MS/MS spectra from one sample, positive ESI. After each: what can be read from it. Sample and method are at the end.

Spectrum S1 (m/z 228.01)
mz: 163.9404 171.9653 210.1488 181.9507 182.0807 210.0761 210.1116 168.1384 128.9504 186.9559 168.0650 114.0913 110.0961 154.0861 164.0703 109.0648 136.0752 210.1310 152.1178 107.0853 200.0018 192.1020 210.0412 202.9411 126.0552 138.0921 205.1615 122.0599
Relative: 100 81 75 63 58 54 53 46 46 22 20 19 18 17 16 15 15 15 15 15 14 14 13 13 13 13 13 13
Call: Unassigned. Eluted at 137 s.

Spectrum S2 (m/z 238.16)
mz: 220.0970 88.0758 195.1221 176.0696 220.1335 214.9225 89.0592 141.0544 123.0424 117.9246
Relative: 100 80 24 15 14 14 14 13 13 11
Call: Low-mass fragments fit 88.0758 C4H10NO+. Eluted at 75 s.

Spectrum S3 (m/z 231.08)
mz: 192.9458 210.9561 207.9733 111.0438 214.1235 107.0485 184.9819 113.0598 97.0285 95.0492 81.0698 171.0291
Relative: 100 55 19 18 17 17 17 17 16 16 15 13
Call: Low-mass fragments fit 113.0598 C6H9O2+, 81.0698 C6H9+. Eluted at 69 s.

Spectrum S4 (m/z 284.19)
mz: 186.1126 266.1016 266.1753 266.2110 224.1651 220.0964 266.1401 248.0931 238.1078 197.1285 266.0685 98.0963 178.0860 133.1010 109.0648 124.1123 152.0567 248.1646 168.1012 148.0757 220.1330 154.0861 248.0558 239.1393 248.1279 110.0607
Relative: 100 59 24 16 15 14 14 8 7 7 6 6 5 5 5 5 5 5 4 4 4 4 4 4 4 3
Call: Low-mass fragments fit 133.1010 C10H13+, 98.0963 C6H12N+. Eluted at 131 s.

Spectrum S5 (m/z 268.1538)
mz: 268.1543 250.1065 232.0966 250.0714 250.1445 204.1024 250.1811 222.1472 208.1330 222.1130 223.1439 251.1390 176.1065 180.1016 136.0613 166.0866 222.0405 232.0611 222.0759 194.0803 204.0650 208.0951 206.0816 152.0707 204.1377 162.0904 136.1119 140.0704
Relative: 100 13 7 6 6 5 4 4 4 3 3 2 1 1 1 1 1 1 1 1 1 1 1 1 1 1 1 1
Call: Low-mass fragments fit 152.0707 C8H10NO2+, 136.1119 C9H14N+. Eluted at 157 s.

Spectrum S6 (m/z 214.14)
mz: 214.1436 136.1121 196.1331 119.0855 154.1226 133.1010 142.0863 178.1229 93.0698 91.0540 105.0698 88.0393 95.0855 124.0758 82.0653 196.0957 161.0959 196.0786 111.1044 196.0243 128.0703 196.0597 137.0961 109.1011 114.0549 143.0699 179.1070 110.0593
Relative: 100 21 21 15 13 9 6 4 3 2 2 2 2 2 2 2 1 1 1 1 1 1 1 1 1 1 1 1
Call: No confident match or formula. Eluted at 138 s.

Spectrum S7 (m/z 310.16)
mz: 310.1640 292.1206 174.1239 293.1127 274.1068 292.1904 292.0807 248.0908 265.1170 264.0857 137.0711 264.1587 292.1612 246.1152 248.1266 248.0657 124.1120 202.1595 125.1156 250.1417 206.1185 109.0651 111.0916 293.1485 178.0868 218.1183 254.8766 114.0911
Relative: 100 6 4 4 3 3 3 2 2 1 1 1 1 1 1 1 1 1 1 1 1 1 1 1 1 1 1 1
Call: Low-mass fragments fit 137.0711 C7H9N2O+, 124.1120 C8H14N+, 111.0916 C6H11N2+, 109.0651 C7H9O+. Eluted at 123 s.

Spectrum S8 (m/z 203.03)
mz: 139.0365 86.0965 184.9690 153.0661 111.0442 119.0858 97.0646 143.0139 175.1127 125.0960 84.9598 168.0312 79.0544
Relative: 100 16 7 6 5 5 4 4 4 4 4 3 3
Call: Low-mass fragments fit 111.0442 C6H7O2+. Eluted at 61 s.

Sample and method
Source given for the study: environmental samples
Mass spectrometer: Q Exactive
Material: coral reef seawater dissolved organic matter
Extract: PPL solid phase extraction
Setting: coral reef
Dataset: Coral Reef DOM - HRAMP
Tags: Coral reef, DOM, Dissolved Organic Matter, Environmental Metabolomics
